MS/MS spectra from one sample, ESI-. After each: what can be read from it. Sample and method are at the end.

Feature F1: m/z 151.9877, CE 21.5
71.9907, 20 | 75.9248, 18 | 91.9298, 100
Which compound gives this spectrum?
Reads as inorganic or metal-containing ion. This scan alone may not settle the call. Elutes at 2.6 min.

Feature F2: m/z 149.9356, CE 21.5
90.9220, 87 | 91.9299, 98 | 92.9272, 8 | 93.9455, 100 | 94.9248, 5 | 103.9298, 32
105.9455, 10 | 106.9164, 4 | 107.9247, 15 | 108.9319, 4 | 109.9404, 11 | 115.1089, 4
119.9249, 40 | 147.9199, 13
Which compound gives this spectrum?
Reads as inorganic or metal-containing ion. Elutes at 2.7 min.

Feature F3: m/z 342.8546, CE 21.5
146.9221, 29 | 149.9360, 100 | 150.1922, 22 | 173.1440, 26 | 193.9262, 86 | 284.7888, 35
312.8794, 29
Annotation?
Reads as inorganic or metal-containing ion. Elutes at 2.5 min.

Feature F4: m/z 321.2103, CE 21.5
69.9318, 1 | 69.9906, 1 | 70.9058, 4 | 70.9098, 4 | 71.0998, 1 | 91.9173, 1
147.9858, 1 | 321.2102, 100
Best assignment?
Best ion formula, uncertain: C16H33O4S-. This scan alone may not settle the call. Elutes at 2.7 min.

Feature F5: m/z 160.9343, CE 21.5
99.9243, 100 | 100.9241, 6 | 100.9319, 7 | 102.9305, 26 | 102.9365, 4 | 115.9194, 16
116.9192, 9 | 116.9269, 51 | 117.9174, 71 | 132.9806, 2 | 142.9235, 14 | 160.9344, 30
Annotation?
Reads as inorganic or metal-containing ion. The spectrum may be mixed. Elutes at 2.6 min.

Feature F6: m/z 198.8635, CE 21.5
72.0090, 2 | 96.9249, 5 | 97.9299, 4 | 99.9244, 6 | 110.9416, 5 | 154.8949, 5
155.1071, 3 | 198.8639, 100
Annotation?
Reads as inorganic or metal-containing ion. Elutes at 2.6 min.

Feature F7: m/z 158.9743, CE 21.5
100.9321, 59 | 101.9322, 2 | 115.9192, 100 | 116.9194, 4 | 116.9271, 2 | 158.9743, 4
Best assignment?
Reads as inorganic or metal-containing ion. Elutes at 2.6 min.

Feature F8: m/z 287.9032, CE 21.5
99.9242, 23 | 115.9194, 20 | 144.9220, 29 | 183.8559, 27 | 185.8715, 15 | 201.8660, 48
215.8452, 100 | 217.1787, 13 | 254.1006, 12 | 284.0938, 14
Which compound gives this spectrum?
Reads as inorganic or metal-containing ion. Elutes at 2.7 min.

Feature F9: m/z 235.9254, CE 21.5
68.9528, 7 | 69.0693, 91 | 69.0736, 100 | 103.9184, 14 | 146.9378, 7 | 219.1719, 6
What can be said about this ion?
Reads as inorganic or metal-containing ion. This scan alone may not settle the call. Elutes at 2.6 min.

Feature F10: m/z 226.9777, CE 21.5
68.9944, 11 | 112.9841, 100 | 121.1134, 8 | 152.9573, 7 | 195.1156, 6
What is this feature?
Reads as inorganic or metal-containing ion. This scan alone may not settle the call. Elutes at 2.5 min.

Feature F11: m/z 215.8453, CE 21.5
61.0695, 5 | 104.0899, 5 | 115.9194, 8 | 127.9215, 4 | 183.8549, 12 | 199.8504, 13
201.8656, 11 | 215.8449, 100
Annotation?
Reads as inorganic or metal-containing ion. Elutes at 2.6 min.

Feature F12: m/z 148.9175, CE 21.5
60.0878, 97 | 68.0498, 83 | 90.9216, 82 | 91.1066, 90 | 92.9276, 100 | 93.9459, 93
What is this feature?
Reads as inorganic or metal-containing ion. This scan alone may not settle the call. Elutes at 2.7 min.

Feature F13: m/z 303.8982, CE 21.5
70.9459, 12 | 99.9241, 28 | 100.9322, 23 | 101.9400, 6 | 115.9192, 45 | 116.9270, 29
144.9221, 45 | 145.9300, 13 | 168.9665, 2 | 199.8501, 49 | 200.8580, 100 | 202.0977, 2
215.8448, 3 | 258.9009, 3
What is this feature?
Reads as inorganic or metal-containing ion. Elutes at 2.5 min.

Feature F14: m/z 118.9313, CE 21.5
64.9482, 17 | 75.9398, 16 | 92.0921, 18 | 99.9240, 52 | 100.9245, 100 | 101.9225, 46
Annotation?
Reads as inorganic or metal-containing ion. The spectrum may be mixed. Elutes at 2.6 min.

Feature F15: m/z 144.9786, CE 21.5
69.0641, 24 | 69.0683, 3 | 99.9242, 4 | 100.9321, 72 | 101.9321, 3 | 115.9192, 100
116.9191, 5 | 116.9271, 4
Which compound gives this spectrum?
Reads as inorganic or metal-containing ion. The spectrum may be mixed. Elutes at 2.6 min.

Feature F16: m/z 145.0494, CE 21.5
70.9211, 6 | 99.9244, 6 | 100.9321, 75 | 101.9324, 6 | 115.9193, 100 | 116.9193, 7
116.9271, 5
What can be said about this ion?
Reads as inorganic or metal-containing ion. The spectrum may be mixed. Elutes at 2.6 min.

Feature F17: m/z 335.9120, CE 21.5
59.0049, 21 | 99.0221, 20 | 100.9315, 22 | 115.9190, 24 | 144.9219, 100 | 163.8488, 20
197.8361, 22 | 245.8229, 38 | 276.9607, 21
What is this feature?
Reads as inorganic or metal-containing ion. Elutes at 2.7 min.

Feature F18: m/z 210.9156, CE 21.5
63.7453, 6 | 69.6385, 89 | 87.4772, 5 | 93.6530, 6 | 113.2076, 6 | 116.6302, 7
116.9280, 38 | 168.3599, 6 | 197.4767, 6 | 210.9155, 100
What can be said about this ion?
Reads as inorganic or metal-containing ion. This scan alone may not settle the call. Elutes at 2.6 min.

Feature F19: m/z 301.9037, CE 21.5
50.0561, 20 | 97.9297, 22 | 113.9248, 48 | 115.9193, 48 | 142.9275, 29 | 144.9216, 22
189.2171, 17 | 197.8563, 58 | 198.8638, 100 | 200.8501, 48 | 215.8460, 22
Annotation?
Reads as inorganic or metal-containing ion. Elutes at 2.5 min.

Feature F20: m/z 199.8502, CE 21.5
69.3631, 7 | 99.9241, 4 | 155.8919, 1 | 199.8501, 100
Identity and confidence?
Reads as inorganic or metal-containing ion. This scan alone may not settle the call. Elutes at 2.6 min.

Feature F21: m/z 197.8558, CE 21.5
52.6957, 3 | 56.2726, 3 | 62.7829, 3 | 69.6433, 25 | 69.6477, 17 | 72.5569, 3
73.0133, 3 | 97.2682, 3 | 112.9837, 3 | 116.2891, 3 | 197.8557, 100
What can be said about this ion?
Reads as inorganic or metal-containing ion. This scan alone may not settle the call. Elutes at 2.7 min.

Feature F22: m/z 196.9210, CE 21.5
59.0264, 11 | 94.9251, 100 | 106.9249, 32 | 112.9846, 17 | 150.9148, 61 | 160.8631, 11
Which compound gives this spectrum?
Reads as inorganic or metal-containing ion. This scan alone may not settle the call. Elutes at 2.7 min.

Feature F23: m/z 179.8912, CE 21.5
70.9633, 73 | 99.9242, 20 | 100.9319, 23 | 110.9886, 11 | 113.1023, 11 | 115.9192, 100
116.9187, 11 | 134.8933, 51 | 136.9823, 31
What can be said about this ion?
Reads as inorganic or metal-containing ion. Elutes at 2.5 min.

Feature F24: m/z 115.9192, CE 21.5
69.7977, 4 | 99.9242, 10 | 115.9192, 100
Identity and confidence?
Reads as inorganic or metal-containing ion. This scan alone may not settle the call. Elutes at 2.7 min.

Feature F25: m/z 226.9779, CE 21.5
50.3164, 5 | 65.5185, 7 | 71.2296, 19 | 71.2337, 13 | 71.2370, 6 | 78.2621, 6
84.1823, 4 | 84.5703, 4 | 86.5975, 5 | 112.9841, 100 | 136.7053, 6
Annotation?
Reads as inorganic or metal-containing ion. This scan alone may not settle the call. Elutes at 2.7 min.

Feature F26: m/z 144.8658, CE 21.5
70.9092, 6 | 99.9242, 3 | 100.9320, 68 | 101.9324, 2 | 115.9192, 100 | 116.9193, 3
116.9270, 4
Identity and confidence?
Reads as inorganic or metal-containing ion. The spectrum may be mixed. Elutes at 2.7 min.

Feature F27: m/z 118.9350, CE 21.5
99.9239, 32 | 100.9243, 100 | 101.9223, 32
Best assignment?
Reads as inorganic or metal-containing ion. This scan alone may not settle the call. The spectrum may be mixed. Elutes at 2.6 min.

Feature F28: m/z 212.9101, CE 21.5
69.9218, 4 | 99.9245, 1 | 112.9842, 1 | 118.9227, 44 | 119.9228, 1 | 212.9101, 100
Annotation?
Reads as inorganic or metal-containing ion. Elutes at 2.7 min.

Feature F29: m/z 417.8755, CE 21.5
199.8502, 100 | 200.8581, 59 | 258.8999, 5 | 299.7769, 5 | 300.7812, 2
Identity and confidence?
Reads as inorganic or metal-containing ion. Elutes at 2.6 min.

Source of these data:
Organism: Solanum lycopersicum
Instrument: Thermo Q Exactive Plus Orbitrap
Study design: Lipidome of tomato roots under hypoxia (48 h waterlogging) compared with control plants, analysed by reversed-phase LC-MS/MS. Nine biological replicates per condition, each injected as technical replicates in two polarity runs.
Run details: method: C30 reversed phase, negative mode; treatment: hypoxia (48 h waterlogging); material: roots; strain: Moneymaker; extract: isopropanol/chloroform/methanol lipid extraction
Dataset: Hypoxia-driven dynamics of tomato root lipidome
